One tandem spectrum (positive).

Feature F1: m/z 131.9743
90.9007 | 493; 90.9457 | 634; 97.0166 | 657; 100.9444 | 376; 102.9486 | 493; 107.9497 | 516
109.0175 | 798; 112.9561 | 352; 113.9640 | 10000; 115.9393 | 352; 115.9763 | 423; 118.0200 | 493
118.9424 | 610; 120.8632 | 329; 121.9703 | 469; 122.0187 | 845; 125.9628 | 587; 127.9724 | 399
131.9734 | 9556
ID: Likely inorganic or metal-containing ion. Confidence 0.80. It comes off at 889 s.

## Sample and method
Organism or sample type: Citrus sinensis
Instrument: maXis 4G
Preparation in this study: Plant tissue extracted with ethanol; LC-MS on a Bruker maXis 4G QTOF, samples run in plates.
Sample metadata: material: Budwood; health: Sick; genotype: rootstock: Swingle; hlb disease rating: 3; strain: Valencia
Study: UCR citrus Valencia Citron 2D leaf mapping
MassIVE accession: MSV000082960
